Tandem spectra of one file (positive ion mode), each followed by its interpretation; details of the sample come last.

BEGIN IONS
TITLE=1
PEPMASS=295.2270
277.2159 32 C18H29O2+ loss of H2O
165.1276 80 C11H17O+
151.1115 100 C10H15O+
147.1168 28 C11H15+
133.1009 44 C10H13+
107.0860 26 C8H11+
105.0705 35 C8H9+
95.0862 32 C7H11+
95.0498 58 C6H7O+
93.0709 31 C7H9+
91.0543 36 C7H7+
81.0708 46 C6H9+
81.0344 80 C5H5O+
79.0549 31 C6H7+
END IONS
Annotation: Tentatively the lipid FA 18:3;O (C18H30O3, [M+H]+). Confidence 0.52. RT 441 s.

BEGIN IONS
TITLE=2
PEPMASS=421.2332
421.2325 100 precursor
419.2758 17
419.1853 27
369.1943 17
365.1386 6
352.1888 7
351.1863 24
333.1747 11
322.1466 12
321.1434 82 C12H27NaO6P+
319.1895 5
221.0544 38 C6H15NaO5P+
203.0417 13
146.9813 39 C2H5NaO4P+
END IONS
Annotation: Tentatively Tri(butoxyethyl)phosphate, CCCCOCCOP(=O)(OCCOCCCC)OCCOCCCC (C18H39O7P, [M+Na]+). Likely class: Organic phosphoric acids and derivatives. Confidence 0.58. RT 442 s.
Ranked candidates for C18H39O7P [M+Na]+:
Tri(butoxyethyl)phosphate, CCCCOCCOP(=O)(OCCOCCCC)OCCOCCCC, p=63%
not listed, p=37%

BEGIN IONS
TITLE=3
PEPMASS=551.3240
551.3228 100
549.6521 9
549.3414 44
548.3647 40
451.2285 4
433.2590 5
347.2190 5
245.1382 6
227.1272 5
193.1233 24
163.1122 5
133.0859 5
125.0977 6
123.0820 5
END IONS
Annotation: Unassigned. RT 445 s.

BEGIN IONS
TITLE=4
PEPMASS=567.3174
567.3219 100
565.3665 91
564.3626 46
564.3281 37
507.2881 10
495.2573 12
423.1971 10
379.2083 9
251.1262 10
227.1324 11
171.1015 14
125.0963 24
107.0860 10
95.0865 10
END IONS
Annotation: Small ions: 107.0860 C8H11+, 95.0865 C7H11+. RT 445 s.

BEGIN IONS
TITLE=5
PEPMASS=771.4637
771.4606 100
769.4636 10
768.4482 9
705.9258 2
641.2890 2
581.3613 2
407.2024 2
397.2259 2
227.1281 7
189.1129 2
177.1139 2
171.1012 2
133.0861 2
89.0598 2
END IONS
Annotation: Small ions: 89.0598 C4H9O2+. Commonly read as 89.0598 (polyethylene glycol unit), though other structures fit. RT 447 s.

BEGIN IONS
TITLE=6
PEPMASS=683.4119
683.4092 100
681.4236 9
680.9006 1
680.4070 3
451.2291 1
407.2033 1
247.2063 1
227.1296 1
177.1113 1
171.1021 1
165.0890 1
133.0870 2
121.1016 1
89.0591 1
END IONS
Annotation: Small ions: 121.1016 C9H13+, 89.0591 C4H9O2+. RT 448 s.

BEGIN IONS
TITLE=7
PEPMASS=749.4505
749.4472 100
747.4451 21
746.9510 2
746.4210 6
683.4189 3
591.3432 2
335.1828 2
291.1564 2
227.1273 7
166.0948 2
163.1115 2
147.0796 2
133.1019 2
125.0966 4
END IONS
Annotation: Tentative composition C41H65O12+. This scan alone may not settle the call. RT 448 s.

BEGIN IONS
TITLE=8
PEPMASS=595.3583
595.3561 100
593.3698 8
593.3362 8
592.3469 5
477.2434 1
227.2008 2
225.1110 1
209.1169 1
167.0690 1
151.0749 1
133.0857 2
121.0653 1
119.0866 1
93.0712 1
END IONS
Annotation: Small ions: 119.0866 C9H11+, 93.0712 C7H9+. RT 450 s.

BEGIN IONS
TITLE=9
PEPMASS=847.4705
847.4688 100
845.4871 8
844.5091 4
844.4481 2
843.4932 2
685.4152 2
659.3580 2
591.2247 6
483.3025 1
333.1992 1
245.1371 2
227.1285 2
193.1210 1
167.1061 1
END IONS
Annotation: Precursor loses C6H10O5 to 685.4152. RT 452 s.

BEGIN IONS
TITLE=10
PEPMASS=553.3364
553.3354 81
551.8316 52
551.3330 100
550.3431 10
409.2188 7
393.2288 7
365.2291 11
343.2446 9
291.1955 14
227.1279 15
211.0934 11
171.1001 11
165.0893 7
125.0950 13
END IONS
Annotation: Tentative composition C28H50NaO9+. RT 453 s.

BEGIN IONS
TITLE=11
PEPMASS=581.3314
581.3307 100 precursor
579.3157 18
578.3754 2
438.2193 2
437.2150 10 C21H34NaO8+
394.2288 5
393.2245 27
371.2420 7
249.1082 3 C12H18NaO4+
227.1272 5
211.0936 11 C9H16NaO4+
171.1017 4 C9H15O3+
127.1125 2 C8H15O+
125.0963 4 C8H13O+
END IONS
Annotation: Tentative composition C29H50NaO10+. RT 454 s.

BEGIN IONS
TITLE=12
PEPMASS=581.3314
581.3314 100 precursor
579.3541 11
578.3727 4
578.3419 4
438.2243 3
437.2185 12
394.2292 5
393.2248 22
371.2455 7 C20H35O6+
227.1273 7 C12H19O4+
211.0943 13 C9H16NaO4+
171.1011 4 C9H15O3+
127.1130 2 C8H15O+
125.0951 4 C8H13O+
END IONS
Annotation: Tentative composition C29H50NaO10+. RT 456 s.

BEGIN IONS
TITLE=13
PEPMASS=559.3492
557.3385 17
541.3394 23 C29H49O9+ loss of H2O
416.2343 9
415.2337 40 C21H35O8+
397.2239 49 C21H33O7+
372.2482 16
371.2439 64 C20H35O6+
228.1319 14
227.1277 100 C12H19O4+
189.1120 37 C9H17O4+
171.1013 62 C9H15O3+
127.1128 11 C8H15O+
125.0964 46 C8H13O+
97.1019 18 C7H13+
END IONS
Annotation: Tentative composition C29H51O10+. RT 456 s.

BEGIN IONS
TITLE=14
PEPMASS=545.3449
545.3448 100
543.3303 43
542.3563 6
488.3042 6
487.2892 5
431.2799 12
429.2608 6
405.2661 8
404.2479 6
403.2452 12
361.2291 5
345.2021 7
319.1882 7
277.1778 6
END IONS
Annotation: Tentative composition C30H50NaO7+. RT 459 s.

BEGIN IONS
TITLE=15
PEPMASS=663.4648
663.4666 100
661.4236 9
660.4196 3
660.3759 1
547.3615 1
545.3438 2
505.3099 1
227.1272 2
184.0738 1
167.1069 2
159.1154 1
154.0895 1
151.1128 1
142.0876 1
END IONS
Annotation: Small ions: 151.1128 C10H15O+, 142.0876 C7H12NO2+. RT 467 s.

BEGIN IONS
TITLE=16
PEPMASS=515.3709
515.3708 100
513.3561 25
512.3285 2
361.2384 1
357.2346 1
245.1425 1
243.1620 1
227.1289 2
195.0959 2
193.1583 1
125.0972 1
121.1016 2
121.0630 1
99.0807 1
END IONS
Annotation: Tentative composition C30H52NaO5+. RT 475 s.

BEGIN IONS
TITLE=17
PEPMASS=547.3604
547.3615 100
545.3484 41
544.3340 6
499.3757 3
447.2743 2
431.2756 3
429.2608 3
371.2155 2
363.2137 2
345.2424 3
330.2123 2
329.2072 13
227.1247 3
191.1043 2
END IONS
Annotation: Tentative composition C30H52NaO7+. RT 477 s.

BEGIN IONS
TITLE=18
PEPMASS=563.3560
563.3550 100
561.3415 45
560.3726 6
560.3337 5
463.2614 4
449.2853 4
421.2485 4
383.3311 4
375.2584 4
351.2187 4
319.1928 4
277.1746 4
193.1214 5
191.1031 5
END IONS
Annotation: Tentative composition C30H52NaO8+. This scan alone may not settle the call. RT 478 s.

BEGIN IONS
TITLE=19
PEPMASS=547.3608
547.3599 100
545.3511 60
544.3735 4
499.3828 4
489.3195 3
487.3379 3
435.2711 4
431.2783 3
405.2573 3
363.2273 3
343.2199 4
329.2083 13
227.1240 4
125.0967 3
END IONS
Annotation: Tentative composition C30H52NaO7+. This scan alone may not settle the call. RT 479 s.

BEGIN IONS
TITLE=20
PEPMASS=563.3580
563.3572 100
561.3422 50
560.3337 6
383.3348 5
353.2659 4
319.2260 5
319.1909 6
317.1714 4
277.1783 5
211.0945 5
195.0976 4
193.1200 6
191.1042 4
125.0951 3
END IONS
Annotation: Tentative composition C30H52NaO8+. This scan alone may not settle the call. RT 480 s.

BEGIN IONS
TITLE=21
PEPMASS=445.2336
445.2336 72 precursor
443.3356 100
390.1744 5
389.1705 31 C16H31NaO7P+ loss of C4H8
371.1595 5 C16H29NaO6P+ loss of C4H10O
343.1647 7
333.1084 14 C12H23NaO7P+
316.1002 3
315.0973 27 C12H21NaO6P+
287.1018 7 C11H21NaO5P+
259.0345 23 C8H13NaO6P+
179.0683 24 C8H12NaO3+
177.0277 5 C4H11NaO4P+
159.0174 4 C4H9NaO3P+
END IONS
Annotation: Tentative composition C20H39NaO7P+. Likely class: Organic phosphonic acids and derivatives. Confidence 0.90. RT 482 s.

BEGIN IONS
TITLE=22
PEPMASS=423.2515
365.1930 4
237.0535 5 C8H14O6P+
198.9999 8 C4H8O7P+
181.9947 5
180.9897 100 C4H6O6P+
162.9787 39 C4H4O5P+
152.9947 29 C3H6O5P+
134.9845 22 C3H4O4P+
END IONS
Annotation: Tentatively dibutyl 2-dibutoxyphosphorylbutanedioate, CCCCOC(=O)CC(C(=O)OCCCC)P(=O)(OCCCC)OCCCC (C20H39O7P, [M+H]+). Likely class: Organic phosphonic acids and derivatives. Confidence 0.64. RT 484 s.
Ranked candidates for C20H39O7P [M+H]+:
dibutyl 2-dibutoxyphosphorylbutanedioate, CCCCOC(=O)CC(C(=O)OCCCC)P(=O)(OCCCC)OCCCC, p=64%
not listed, p=36%

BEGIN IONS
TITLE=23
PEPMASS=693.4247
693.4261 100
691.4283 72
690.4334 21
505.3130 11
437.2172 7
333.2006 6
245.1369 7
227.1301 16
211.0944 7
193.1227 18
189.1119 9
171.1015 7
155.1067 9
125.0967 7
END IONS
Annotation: Unknown. RT 488 s.

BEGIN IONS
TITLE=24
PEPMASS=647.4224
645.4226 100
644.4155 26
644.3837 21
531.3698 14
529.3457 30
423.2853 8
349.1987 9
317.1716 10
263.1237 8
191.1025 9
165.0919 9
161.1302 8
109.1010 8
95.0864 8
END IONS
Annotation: Small ions: 109.1010 C8H13+, 95.0864 C7H11+. RT 493 s.

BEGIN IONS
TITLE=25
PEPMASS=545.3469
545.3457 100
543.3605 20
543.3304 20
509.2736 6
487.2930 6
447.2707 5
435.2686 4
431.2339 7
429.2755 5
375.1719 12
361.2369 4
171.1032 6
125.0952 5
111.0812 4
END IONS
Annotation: Tentative composition C30H50NaO7+. This scan alone may not settle the call. RT 496 s.

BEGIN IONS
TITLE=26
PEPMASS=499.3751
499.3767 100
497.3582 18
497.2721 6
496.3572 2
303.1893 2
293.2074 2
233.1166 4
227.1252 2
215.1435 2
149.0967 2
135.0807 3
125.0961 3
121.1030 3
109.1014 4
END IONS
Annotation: Tentative composition C30H52NaO4+. This scan alone may not settle the call. RT 497 s.

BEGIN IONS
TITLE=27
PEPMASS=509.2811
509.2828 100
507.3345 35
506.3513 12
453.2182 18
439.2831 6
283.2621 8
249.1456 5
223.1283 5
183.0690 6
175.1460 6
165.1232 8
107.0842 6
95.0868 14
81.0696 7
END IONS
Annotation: Tentative composition C29H43NaO4P+. Another ion of the same compound would help confirm this. RT 498 s.

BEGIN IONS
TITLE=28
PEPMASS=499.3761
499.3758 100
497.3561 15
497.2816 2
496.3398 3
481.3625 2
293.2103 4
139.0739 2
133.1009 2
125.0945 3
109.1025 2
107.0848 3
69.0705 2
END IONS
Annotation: Tentative composition C30H52NaO4+. RT 499 s.

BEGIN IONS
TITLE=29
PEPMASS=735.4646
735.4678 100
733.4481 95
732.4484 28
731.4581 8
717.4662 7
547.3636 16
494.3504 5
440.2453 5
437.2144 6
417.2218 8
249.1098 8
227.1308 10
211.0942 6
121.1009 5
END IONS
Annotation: Small ions: 121.1009 C9H13+. RT 502 s.

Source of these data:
Sample origin: Homo sapiens
Instrument: maXis
Preparation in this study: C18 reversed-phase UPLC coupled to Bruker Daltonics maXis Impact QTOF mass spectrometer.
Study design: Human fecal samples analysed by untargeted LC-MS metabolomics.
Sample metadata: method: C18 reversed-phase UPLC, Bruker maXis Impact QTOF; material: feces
Dataset: ONR - Human- QTOF
